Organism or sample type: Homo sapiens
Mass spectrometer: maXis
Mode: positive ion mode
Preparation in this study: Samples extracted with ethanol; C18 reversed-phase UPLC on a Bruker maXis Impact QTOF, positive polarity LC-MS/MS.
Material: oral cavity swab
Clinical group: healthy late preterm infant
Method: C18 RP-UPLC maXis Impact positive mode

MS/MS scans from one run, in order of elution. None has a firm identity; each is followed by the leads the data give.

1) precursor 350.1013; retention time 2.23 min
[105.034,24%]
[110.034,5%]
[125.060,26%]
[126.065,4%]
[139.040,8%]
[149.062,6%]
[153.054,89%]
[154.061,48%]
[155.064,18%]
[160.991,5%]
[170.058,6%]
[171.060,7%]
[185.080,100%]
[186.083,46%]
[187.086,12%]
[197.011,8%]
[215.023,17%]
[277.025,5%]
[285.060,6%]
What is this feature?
Formula candidates: C12H20N3O7S+ (100% of fragment height).

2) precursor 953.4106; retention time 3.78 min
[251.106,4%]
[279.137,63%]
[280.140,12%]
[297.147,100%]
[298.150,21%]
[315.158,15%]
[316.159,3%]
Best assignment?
Ion formula probably C50H65O18+.
Ranked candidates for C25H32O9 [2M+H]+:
  OCC1OC(OC2CCc3ccc(O)c(c3)-c3cc(ccc3O)CCC(O)C2)C(O)C(O)C1O: 24%
  other: 76%
Peak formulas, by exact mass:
  m/z 279.137 C19H19O2+
  m/z 297.147 C19H21O3+
  m/z 315.158 C19H23O4+

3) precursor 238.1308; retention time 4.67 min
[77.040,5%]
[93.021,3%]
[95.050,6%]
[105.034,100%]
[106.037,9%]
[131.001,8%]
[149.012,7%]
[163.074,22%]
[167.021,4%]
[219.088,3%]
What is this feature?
No annotation.

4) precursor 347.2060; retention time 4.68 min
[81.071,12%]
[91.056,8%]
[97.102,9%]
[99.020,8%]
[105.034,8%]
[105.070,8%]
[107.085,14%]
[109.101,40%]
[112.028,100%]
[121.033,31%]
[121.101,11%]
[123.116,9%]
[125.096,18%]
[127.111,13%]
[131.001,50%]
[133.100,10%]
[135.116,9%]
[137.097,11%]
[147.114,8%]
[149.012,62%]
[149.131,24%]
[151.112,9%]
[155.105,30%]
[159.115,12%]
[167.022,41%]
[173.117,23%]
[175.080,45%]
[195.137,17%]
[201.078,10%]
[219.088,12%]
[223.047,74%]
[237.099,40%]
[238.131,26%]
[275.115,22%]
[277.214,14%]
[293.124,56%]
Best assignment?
Small ions: 97.102 C7H13+, 81.071 C6H9+.

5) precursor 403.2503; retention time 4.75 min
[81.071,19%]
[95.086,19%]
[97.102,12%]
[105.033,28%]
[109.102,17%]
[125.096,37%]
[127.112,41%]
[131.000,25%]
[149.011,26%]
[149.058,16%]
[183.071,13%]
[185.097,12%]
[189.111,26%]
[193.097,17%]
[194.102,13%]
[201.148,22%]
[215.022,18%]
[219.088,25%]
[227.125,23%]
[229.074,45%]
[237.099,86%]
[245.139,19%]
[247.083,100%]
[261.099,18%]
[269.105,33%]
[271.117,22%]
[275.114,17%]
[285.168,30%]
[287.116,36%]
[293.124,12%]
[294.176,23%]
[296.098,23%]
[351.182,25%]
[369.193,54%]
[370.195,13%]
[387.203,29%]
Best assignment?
Small ions: 109.102 C8H13+, 97.102 C7H13+, 81.071 C6H9+.

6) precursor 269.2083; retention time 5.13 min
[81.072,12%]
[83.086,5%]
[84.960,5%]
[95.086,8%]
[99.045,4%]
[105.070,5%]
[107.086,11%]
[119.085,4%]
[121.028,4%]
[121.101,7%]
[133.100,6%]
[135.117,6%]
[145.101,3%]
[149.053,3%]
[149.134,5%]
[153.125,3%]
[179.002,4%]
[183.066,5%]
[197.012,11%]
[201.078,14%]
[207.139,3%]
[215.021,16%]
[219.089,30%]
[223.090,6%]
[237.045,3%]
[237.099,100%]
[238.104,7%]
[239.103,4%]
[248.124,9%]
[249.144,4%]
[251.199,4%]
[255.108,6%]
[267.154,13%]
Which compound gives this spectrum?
Small ions: 149.134 C11H17+, 107.086 C8H11+, 95.086 C7H11+, 83.086 C6H11+, 81.072 C6H9+.

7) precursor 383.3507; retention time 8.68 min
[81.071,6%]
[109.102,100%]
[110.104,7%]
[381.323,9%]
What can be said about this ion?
C24H47O3+; most likely C24H46O3 as [M+H]+. No structure assigned.
Peak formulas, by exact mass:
  m/z 81.071 C6H9+
  m/z 109.102 C8H13+

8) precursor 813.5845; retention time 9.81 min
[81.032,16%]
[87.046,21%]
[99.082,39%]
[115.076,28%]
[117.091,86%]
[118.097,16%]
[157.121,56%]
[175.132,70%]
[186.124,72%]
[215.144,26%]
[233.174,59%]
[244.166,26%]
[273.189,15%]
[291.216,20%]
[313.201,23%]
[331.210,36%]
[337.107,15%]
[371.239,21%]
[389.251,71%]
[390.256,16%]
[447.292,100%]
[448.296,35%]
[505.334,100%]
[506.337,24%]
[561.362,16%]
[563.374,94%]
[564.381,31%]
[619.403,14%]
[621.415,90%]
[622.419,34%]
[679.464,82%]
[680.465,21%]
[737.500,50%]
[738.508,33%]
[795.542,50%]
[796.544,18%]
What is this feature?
Small ions: 99.082 C6H11O+, 87.046 C4H7O2+.
